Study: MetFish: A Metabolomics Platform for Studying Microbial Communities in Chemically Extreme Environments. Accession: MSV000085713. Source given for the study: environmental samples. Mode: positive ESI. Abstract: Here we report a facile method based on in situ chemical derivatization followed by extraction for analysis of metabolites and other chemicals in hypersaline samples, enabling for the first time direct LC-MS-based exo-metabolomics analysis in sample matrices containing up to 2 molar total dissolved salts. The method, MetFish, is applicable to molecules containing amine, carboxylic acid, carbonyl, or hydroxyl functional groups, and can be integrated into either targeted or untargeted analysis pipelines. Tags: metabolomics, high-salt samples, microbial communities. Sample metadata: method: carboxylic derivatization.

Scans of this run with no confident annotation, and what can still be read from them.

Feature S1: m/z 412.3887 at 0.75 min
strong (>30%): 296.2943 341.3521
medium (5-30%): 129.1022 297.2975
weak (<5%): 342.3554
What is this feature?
Ion formula probably C24H50N3O2+. (p = 0.88).
Peak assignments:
  129.1022 C6H13N2O+
  296.2943 C19H38NO+
  341.3521 C21H45N2O+ (loss of C3H5NO)

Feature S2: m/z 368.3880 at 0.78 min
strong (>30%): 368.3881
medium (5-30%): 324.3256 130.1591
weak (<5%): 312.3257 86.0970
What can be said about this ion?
Ion formula probably C24H50NO+. (p = 0.51).
Peak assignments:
  130.1591 C8H20N+
  312.3257 C20H42NO+ (loss of C4H8)
  324.3256 C21H42NO+ (loss of C3H8)
  368.3881 C24H50NO+ (precursor)
Chance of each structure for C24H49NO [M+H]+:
  0.16 N,N-dibutylhexadecanamide, CCCCCCCCCCCCCCCC(=O)N(CCCC)CCCC
  0.03 CCCCCCCCCCCCCCCC(=O)N(CC(C)C)CC(C)C (in silico)
  0.81 none of these

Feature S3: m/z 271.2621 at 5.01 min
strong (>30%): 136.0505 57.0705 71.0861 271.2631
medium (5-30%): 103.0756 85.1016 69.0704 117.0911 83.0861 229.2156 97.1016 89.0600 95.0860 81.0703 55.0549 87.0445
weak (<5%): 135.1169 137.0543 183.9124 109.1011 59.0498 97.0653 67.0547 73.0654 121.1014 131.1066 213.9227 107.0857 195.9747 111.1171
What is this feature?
C17H35O2+; most likely C17H34O2 as [M+H]+. No structure assigned. (p = 0.99).
Peak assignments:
  55.0549 C4H7+
  57.0705 C4H9+
  59.0498 C3H7O+
  69.0704 C5H9+
  71.0861 C5H11+
  81.0703 C6H9+
  83.0861 C6H11+
  85.1016 C6H13+
  87.0445 C4H7O2+
  95.0860 C7H11+
  97.1016 C7H13+
  103.0756 C5H11O2+
  109.1011 C8H13+
  117.0911 C6H13O2+
  135.1169 C10H15+
  271.2631 C17H35O2+ (precursor)

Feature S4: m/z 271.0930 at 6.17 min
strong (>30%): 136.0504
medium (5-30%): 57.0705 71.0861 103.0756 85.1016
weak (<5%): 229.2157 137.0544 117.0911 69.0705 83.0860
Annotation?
The ion at 136.0504 would be the monomer if this is a proton-bound dimer. Low-mass fragments fit 103.0756 C5H11O2+, 85.1016 C6H13+, 71.0861 C5H11+, 57.0705 C4H9+.

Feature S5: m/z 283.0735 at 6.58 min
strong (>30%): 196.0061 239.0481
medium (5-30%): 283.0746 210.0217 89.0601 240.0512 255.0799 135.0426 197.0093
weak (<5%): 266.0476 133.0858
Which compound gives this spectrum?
Ion formula probably C12H15N2O4S+. (p = 0.53).
Peak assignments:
  89.0601 C4H9O2+
  196.0061 C8H6NO3S+ (loss of C4H9NO)
  210.0217 C9H8NO3S+ (loss of C3H7NO)
  239.0481 C10H11N2O3S+ (loss of C2H4O)
  255.0799 C11H15N2O3S+ (loss of CO)
  283.0746 C12H15N2O4S+ (precursor)

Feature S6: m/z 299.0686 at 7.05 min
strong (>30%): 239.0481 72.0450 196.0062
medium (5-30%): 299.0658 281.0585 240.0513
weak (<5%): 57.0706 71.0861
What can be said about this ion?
Ion formula probably C12H15N2O5S+. (p = 0.55).
Peak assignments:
  57.0706 C4H9+
  72.0450 C3H6NO+
  196.0062 C8H6NO3S+
  239.0481 C10H11N2O3S+ (loss of C2H4O2)
Chance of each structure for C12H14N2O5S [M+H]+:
  0.10 CN(C)S(=O)(=O)c1ccc2c(c1)C(CC(=O)O)NC2=O
  0.90 none of these

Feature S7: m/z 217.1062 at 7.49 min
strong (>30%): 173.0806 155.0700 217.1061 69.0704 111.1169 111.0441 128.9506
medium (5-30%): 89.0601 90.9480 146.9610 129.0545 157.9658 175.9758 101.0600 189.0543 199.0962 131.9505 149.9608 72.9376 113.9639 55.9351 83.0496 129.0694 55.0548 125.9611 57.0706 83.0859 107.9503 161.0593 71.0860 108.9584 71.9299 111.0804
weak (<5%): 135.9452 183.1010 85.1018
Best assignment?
C10H17O5+; most likely C10H16O5 as [M+H]+. No structure assigned. (p = 0.83).
Peak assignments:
  55.0548 C4H7+
  57.0706 C4H9+
  69.0704 C5H9+
  71.0860 C5H11+
  83.0496 C5H7O+
  83.0859 C6H11+
  85.1018 C6H13+
  89.0601 C4H9O2+
  101.0600 C5H9O2+
  111.0441 C6H7O2+
  111.0804 C7H11O+
  111.1169 C8H15+
  129.0545 C6H9O3+ (loss of C4H8O2)
  155.0700 C8H11O3+ (loss of C2H6O2)
  173.0806 C8H13O4+ (loss of C2H4O)
  199.0962 C10H15O4+ (loss of H2O)
  217.1061 C10H17O5+ (precursor)
Chance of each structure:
  0.30 Lactone G (AA-DEG), O=C1CCCCC(=O)OCCOCCO1 as [M+H]+
  0.10 bis(2-hydroxyethyl) hexanedioate, O=C(CCCCC(=O)OCCO)OCCO as [M+H-H2O]+
  0.03 6-[2-(2-hydroxyethoxy)ethoxy]-6-oxohexanoic acid, O=C(O)CCCCC(=O)OCCOCCO as [M+H-H2O]+
  0.57 none of these

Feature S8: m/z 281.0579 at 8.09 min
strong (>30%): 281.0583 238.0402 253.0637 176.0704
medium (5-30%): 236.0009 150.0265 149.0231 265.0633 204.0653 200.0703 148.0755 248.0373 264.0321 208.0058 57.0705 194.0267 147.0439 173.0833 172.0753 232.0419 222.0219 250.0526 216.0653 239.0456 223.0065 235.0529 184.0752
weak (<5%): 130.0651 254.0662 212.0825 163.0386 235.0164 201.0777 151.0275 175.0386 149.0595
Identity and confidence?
C12H13N2O4S+; most likely C12H12N2O4S as [M+H]+. No structure assigned. (p = 0.76).
Peak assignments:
  57.0705 C4H9+
  130.0651 C9H8N+
  147.0439 C9H7O2+
  148.0755 C9H10NO+
  149.0231 C8H5O3+
  149.0595 C9H9O2+
  163.0386 C9H7O3+
  172.0753 C11H10NO+
  173.0833 C11H11NO+•
  175.0386 C10H7O3+
  176.0704 C10H10NO2+
  184.0752 C12H10NO+ (loss of H3NO3S)
  194.0267 C9H8NO2S+ (loss of C3H5NO2)
  200.0703 C12H10NO2+ (loss of H3NO2S)
  204.0653 C11H10NO3+ (loss of CH3NOS)
  208.0058 C9H6NO3S+ (loss of C3H7NO)
  216.0653 C12H10NO3+ (loss of H3NOS)
  222.0219 C10H8NO3S+ (loss of C2H5NO)
  223.0065 C10H7O4S+ (loss of C2H6N2)
  236.0009 C10H6NO4S+ (loss of C2H7N)
  238.0402 C10H10N2O3S+•
  253.0637 C11H13N2O3S+ (loss of CO)
  264.0321 C12H10NO4S+ (loss of NH3)
  281.0583 C12H13N2O4S+ (precursor)

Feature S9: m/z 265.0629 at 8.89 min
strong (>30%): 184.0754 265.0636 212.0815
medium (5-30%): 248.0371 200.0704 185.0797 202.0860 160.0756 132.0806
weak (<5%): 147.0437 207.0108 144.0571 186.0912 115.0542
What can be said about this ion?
Mass differences fit NH3 to 248.0371. Low-mass fragments fit 132.0806 C9H10N+.

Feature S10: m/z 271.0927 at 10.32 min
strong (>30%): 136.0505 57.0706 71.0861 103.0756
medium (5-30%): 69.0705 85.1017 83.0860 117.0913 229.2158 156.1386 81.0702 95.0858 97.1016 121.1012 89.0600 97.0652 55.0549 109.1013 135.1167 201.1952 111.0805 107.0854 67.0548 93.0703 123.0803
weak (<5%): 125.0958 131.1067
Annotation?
The ion is C12H11N6O2+. This ion alone may not settle the call.

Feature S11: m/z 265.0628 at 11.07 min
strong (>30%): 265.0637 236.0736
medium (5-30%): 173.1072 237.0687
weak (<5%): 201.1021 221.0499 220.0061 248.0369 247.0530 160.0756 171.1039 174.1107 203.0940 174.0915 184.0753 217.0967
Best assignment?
Ion formula probably C12H13N2O3S+.

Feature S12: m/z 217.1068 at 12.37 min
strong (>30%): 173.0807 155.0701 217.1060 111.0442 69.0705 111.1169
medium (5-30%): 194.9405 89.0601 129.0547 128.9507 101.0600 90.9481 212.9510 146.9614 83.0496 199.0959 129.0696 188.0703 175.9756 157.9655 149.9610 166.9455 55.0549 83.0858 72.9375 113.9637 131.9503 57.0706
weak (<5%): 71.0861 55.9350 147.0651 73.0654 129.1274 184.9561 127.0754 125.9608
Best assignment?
Tentatively Lactone G (AA-DEG), O=C1CCCCC(=O)OCCOCCO1 or a related isomer (C10H16O5, [M+H]+). (p = 0.63).
Peak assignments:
  55.0549 C4H7+
  57.0706 C4H9+
  69.0705 C5H9+
  71.0861 C5H11+
  73.0654 C4H9O+
  83.0496 C5H7O+
  83.0858 C6H11+
  89.0601 C4H9O2+
  101.0600 C5H9O2+
  111.0442 C6H7O2+
  111.1169 C8H15+
  129.0547 C6H9O3+ (loss of C4H8O2)
  129.1274 C8H17O+ (loss of C2O4)
  147.0651 C6H11O4+ (loss of C4H6O)
  155.0701 C8H11O3+ (loss of C2H6O2)
  173.0807 C8H13O4+ (loss of C2H4O)
  199.0959 C10H15O4+ (loss of H2O)
  217.1060 C10H17O5+ (precursor)
Chance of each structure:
  0.32 Lactone G (AA-DEG), O=C1CCCCC(=O)OCCOCCO1 as [M+H]+
  0.07 bis(2-hydroxyethyl) hexanedioate, O=C(CCCCC(=O)OCCO)OCCO as [M+H-H2O]+
  0.06 6-[2-(2-hydroxyethoxy)ethoxy]-6-oxohexanoic acid, O=C(O)CCCCC(=O)OCCOCCO as [M+H-H2O]+
  0.55 none of these

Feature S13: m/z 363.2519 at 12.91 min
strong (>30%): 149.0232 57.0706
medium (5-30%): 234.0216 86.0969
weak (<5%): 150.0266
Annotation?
Ion formula probably C22H35O4+. The call may need more than this one scan. (p = 0.66).
Peak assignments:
  57.0706 C4H9+
  149.0232 C8H5O3+
Chance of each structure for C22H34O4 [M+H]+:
  0.18 Diisoheptyl phthalate, CC(C)CCCCOC(=O)c1ccccc1C(=O)OCCCCC(C)C
  0.10 Diheptyl phthalate, CCCCCCCOC(=O)c1ccccc1C(=O)OCCCCCCC
  0.72 none of these

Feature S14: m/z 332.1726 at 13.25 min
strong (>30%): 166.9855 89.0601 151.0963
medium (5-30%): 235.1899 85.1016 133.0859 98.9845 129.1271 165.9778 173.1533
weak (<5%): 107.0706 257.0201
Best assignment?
C12H30NO7S+; most likely C12H26O7S as [M+NH4]+. No structure assigned. Class: Organic sulfuric acids and derivatives. (p = 0.90).
Peak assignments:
  85.1016 C6H13+
  89.0601 C4H9O2+
  129.1271 C8H17O+
  133.0859 C6H13O3+
  151.0963 C6H15O4+
  173.1533 C10H21O2+
  235.1899 C12H27O4+ (loss of H3NO3S)
Chance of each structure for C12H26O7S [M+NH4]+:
  0.50 2-[2-(2-hexoxyethoxy)ethoxy]ethyl hydrogen sulfate, CCCCCCOCCOCCOCCOS(=O)(=O)O
  0.50 none of these

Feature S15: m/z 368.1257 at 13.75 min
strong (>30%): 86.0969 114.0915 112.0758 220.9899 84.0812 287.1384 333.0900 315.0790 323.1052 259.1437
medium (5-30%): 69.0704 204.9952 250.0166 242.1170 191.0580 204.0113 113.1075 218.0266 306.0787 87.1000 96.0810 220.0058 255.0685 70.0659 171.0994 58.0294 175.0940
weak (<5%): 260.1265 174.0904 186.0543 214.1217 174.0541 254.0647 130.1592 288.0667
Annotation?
Ion formula probably C16H22N3O5S+. This ion alone may not settle the call. (p = 0.72).
Peak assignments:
  58.0294 C2H4NO+
  69.0704 C5H9+
  70.0659 C4H8N+
  84.0812 C5H10N+
  86.0969 C5H12N+
  96.0810 C6H10N+
  112.0758 C6H10NO+
  113.1075 C6H13N2+
  114.0915 C6H12NO+
  191.0580 C10H9NO3+•
  204.0113 C10H6NO2S+
  218.0266 C11H8NO2S+
  220.0058 C10H6NO3S+
  250.0166 C11H8NO4S+
  255.0685 C12H15O4S+
  259.1437 C15H19N2O2+
  333.0900 C16H17N2O4S+ (loss of H2O + NH3)
